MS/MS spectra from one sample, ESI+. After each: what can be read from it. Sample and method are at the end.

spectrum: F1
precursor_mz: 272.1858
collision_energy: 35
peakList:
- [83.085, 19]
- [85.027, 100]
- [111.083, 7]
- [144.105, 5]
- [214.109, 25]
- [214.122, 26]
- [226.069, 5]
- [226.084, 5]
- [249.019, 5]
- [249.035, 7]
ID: C14H26NO4+; most likely C14H25NO4 as [M+H]+. No structure assigned. Confidence 0.74.
Annotated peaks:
214.109 = C10H16NO4+ (C4H10 lost)
85.027 = C4H5O2+
83.085 = C6H11+

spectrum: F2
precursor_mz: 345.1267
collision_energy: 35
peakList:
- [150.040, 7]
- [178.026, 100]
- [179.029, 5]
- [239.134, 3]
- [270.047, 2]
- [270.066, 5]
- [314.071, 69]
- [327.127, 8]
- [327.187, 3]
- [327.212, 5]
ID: The ion is C18H21N2O3S+. A better scan would help confirm this. Some main peaks are unassigned, so the spectrum may be mixed.

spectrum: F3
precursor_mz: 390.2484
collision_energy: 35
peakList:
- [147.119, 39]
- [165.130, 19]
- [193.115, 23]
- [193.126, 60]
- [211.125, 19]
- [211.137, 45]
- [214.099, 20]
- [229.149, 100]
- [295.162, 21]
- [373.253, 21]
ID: Best ion formula, uncertain: C19H36NO7+. Some main peaks are unassigned, so the spectrum may be mixed.

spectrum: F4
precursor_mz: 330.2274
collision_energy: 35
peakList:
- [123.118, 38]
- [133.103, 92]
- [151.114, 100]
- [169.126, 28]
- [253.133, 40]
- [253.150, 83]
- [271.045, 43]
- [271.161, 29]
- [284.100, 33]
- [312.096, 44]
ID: Best ion formula, uncertain: C17H32NO5+. Some main peaks are unassigned, so the spectrum may be mixed.

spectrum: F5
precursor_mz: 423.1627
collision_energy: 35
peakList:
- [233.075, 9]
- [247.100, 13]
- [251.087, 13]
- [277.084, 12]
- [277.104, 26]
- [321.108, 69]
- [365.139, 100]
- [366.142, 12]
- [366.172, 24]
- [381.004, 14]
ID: Best ion formula, uncertain: C19H28NaO9+. A better scan would help confirm this. Some main peaks are unassigned, so the spectrum may be mixed.

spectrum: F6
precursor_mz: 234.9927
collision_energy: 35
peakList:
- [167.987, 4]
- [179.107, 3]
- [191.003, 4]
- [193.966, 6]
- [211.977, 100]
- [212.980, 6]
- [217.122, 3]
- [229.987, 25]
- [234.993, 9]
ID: Likely inorganic or metal-containing ion. Confidence 0.80.

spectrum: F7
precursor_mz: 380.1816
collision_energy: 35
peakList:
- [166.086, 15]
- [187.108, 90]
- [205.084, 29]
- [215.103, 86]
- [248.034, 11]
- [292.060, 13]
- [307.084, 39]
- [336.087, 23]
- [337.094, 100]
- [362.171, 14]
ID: Best ion formula, uncertain: C18H26N3O6+. Confidence 0.56.
Annotated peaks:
362.171 = C18H24N3O5+ (H2O lost)
215.103 = C9H15N2O4+
187.108 = C8H15N2O3+
166.086 = C9H12NO2+

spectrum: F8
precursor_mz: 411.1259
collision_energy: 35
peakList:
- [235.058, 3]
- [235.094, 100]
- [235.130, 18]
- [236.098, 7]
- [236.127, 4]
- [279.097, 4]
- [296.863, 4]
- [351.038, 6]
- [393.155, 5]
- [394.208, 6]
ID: C17H24NaO10+; most likely C17H24O10 as [M+Na]+. No structure assigned. Confidence 0.81.
Annotated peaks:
235.130 = C12H20NaO3+
235.094 = C11H16NaO4+
